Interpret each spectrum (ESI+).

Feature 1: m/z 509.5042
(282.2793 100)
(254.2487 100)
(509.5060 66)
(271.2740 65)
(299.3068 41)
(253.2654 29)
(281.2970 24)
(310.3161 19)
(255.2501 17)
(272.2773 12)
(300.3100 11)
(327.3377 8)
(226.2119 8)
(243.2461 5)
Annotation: Composition C32H65N2O2+; not identified further. A better scan would help confirm this. tR 9.3 min.

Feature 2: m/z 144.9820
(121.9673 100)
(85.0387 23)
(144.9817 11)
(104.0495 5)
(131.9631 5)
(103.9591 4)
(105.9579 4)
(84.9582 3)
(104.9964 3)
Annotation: Likely inorganic or metal-containing ion. tR 10.0 min.

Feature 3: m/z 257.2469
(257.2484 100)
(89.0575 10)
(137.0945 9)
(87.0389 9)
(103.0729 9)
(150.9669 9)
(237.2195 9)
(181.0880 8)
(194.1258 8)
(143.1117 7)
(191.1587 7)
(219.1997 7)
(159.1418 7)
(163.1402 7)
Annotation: Ion formula probably C16H33O2+. tR 6.8 min.

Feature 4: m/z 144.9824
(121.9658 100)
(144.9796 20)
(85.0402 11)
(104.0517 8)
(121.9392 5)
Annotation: Ion formula probably C5H2N2NaS+. Some main peaks are unassigned, so the spectrum may be mixed. tR 9.1 min.

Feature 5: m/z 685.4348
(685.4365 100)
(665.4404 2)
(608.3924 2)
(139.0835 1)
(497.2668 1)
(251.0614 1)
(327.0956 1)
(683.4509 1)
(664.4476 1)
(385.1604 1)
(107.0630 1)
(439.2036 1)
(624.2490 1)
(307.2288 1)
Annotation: Ion formula probably C42H63NaO4P+. This ion alone may not settle the call. tR 9.9 min.

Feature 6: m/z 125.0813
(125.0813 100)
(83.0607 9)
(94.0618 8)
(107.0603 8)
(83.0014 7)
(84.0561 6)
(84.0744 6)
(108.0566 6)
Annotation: Composition C5H9N4+; not identified further. A better scan would help confirm this. tR 10.0 min.

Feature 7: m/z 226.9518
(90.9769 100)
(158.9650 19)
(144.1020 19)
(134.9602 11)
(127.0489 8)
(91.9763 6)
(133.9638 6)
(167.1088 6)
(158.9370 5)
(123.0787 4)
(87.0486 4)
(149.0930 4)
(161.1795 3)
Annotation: Likely salt cluster ion: C3HO4F3Na3+. tR 10.0 min.

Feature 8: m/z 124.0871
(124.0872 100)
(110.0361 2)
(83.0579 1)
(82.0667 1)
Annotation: Ion formula probably C6H10N3+. tR 8.8 min.

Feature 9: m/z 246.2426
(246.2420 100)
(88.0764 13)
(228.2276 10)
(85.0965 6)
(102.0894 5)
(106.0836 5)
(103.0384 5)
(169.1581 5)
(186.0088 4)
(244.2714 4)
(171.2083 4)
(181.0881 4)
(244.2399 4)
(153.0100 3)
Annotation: Composition C14H32NO2+; not identified further. tR 3.1 min.

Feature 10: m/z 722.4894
(495.2644 100) [C30H40O4P+]
(663.4518 90) [C42H64O4P+ (C2H5NO lost)]
(439.2030 75) [C26H32O4P+]
(327.0787 37)
(664.4562 36)
(607.3908 32) [C38H56O4P+]
(383.1393 30)
(496.2677 28)
(685.4323 27)
(440.2025 20)
(251.0469 18)
(551.3272 17) [C34H48O4P+]
(608.3929 11)
(686.4403 9)
Annotation: Ion formula probably C44H69NO5P+. tR 9.9 min.

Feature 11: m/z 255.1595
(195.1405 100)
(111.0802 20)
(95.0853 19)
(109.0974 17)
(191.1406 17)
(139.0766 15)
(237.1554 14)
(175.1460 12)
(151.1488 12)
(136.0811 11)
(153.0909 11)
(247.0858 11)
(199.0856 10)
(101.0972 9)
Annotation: Ion formula probably C14H23O4+. A better scan would help confirm this. Some main peaks are unassigned, so the spectrum may be mixed. tR 3.4 min.

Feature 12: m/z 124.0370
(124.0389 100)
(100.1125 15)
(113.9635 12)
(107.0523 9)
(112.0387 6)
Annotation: Likely inorganic or metal-containing ion. A better scan would help confirm this. tR 5.9 min.

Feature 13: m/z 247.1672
(124.0870 100) [C6H10N3+]
(247.1661 19) [C12H19N6+ precursor]
(125.0910 11)
(206.1407 6)
(148.0866 4)
(189.1115 4)
(165.1158 2)
(83.0603 1)
(207.1376 1)
Annotation: Ion formula probably C12H19N6+. A better scan would help confirm this. tR 10.0 min.

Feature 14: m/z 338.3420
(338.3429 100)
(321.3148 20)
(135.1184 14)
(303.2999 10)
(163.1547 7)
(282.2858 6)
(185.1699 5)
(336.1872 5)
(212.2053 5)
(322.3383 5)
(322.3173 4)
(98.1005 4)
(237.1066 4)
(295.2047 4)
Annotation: Ion formula probably C22H44NO+. tR 7.8 min.

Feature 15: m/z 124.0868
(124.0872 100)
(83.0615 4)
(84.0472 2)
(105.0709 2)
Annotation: Composition C6H10N3+; not identified further. A better scan would help confirm this. tR 9.9 min.

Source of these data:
MS platform: maXis
Run type: blank
Method: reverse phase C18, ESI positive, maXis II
Project: twin study
